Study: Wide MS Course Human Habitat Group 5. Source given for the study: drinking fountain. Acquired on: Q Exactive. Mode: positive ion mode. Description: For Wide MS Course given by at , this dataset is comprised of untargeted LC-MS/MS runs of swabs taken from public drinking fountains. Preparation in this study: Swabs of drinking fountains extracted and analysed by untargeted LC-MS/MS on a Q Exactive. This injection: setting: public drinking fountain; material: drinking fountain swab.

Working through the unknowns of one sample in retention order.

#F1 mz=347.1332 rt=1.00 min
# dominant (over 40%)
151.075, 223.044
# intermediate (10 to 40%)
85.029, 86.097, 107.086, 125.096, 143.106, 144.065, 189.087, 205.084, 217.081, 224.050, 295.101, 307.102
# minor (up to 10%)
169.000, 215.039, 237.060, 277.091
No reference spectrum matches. Formula: undetermined. By mass alone: 144.065 C6H10NO3+, 143.106 C8H15O2+, 107.086 C8H11+, 86.097 C5H12N+, 85.029 C4H5O2+.

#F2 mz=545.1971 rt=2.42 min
# dominant (over 40%)
545.198 [precursor]
# intermediate (10 to 40%)
167.070 [C9H11O3+], 181.049 [C9H9O4+]
# minor (up to 10%)
89.061, 93.071, 109.030, 113.036, 121.066, 123.046, 139.076 [C8H11O2+], 151.041, 155.072, 168.076, 182.053, 199.063, 219.105, 239.068 [C13H12NaO3+], 325.097
Ion C26H34NaO11+, likely [M+Na]+ of C26H34O11; structure open.

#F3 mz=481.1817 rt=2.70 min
# dominant (over 40%)
137.060 [C8H9O2+]
# intermediate (10 to 40%)
138.063, 151.039 [C8H7O3+], 265.086 [C17H13O3+], 285.112 [C17H17O4+], 297.111 [C18H17O4+]
# minor (up to 10%)
137.024, 141.054, 161.062, 167.070, 181.049 [C9H9O4+], 237.091, 266.089, 286.115, 298.116, 421.164, 433.165, 465.247
Ion C27H29O8+, likely [M+H]+ of C27H28O8; structure open.

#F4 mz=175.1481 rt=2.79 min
# dominant (over 40%)
119.086 [C9H11+ loss of C4H8], 133.101, 175.148 [precursor]
# intermediate (10 to 40%)
81.070 [C6H9+ loss of C7H10], 91.056, 93.071, 95.086 [C7H11+ loss of C6H8], 105.070 [C8H9+ loss of C5H10], 107.087, 117.071, 121.065, 131.086 [C10H11+ loss of C3H8], 147.117 [C11H15+ loss of C2H4], 149.060, 149.096, 157.101, 159.079, 159.119
The ion is C13H19+. A better scan would help confirm this.
Possible structures for C13H20O [M+H-H2O]+ (probability): 11% 2,5,5-trimethyl-1,3,6,7-tetrahydronaphthalen-2-ol, CC1(O)CC=C2C(=CCCC2(C)C)C1 | 3% CC1=CC2=CC(O)CC(C)(C)C2CC1 (in silico) | 86% something else

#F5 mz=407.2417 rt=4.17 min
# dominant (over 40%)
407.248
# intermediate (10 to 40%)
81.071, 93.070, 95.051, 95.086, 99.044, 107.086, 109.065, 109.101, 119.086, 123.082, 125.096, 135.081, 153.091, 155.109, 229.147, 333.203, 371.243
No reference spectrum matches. Formula: undetermined. By mass alone: 119.086 C9H11+, 109.101 C8H13+, 109.065 C7H9O+, 107.086 C8H11+, 99.044 C5H7O2+, 95.086 C7H11+, 93.070 C7H9+.

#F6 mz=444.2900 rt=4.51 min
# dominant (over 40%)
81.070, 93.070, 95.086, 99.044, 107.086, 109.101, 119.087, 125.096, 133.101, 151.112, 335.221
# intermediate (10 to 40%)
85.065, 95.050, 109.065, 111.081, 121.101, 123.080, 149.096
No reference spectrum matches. Ranked ion formulas (unconfirmed): C30H38NO2+ (score 0.63, explains 86%). If C30H38NO2+: peaks explained: 151.112 C10H15O+, 111.081 C7H11O+, 109.101 C8H13+, 109.065 C7H9O+, 107.086 C8H11+, 99.044 C5H7O2+, 95.086 C7H11+, 95.050 C6H7O+, 93.070 C7H9+, 85.065 C5H9O+, 81.070 C6H9+.

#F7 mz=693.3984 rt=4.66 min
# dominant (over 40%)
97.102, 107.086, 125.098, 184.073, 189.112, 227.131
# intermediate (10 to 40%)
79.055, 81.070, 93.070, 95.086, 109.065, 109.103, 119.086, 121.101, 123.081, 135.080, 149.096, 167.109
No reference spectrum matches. Formula: undetermined. By mass alone: 119.086 C9H11+, 109.065 C7H9O+, 107.086 C8H11+, 97.102 C7H13+, 95.086 C7H11+, 93.070 C7H9+, 81.070 C6H9+, 79.055 C6H7+.

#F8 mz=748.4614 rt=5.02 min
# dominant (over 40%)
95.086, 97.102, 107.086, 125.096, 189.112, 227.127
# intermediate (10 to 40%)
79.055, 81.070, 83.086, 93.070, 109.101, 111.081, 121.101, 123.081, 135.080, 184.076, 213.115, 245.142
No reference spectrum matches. Ranked ion formulas (unconfirmed): C41H66NO11+ (score 0.51, explains 100%). The first would be C41H65NO11 as [M+H]+. If C41H66NO11+: peaks explained: 227.127 C12H19O4+, 189.112 C9H17O4+, 184.076 C12H10NO+, 111.081 C7H11O+, 109.101 C8H13+, 107.086 C8H11+, 97.102 C7H13+, 95.086 C7H11+, 93.070 C7H9+, 83.086 C6H11+, 81.070 C6H9+, 79.055 C6H7+.

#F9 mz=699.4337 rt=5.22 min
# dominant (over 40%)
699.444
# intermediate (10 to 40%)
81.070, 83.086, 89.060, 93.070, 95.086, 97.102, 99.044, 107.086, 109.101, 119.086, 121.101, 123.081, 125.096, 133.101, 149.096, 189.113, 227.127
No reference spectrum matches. Ranked ion formulas (unconfirmed): C37H63O12+ (score 0.12, explains 100%). By mass alone: 119.086 C9H11+, 109.101 C8H13+, 107.086 C8H11+, 99.044 C5H7O2+, 97.102 C7H13+, 95.086 C7H11+, 93.070 C7H9+, 89.060 C4H9O2+, 83.086 C6H11+, 81.070 C6H9+.

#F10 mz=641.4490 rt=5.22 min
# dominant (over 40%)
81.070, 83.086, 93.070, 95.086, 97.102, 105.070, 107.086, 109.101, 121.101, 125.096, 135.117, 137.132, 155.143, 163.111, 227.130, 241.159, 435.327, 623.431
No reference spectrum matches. Formula: undetermined. By mass alone: 155.143 C10H19O+, 137.132 C10H17+, 135.117 C10H15+, 109.101 C8H13+, 107.086 C8H11+, 105.070 C8H9+, 97.102 C7H13+, 95.086 C7H11+, 93.070 C7H9+, 83.086 C6H11+, 81.070 C6H9+.

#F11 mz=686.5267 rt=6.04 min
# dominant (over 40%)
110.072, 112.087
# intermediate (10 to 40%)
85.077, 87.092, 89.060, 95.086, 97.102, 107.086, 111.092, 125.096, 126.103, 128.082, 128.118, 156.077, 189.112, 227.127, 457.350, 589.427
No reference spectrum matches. Formula: undetermined. By mass alone: 156.077 C6H10N3O2+, 128.118 C6H14N3+, 128.082 C5H10N3O+, 111.092 C6H11N2+, 107.086 C8H11+, 97.102 C7H13+, 95.086 C7H11+, 89.060 C4H9O2+, 87.092 C4H11N2+, 85.077 C4H9N2+.

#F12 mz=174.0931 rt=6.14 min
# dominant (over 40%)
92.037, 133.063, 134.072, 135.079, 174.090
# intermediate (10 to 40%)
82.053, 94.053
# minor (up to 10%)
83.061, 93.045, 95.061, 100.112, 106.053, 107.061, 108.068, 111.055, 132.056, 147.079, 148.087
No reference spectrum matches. Formula: undetermined. By mass alone: 100.112 C6H14N+.
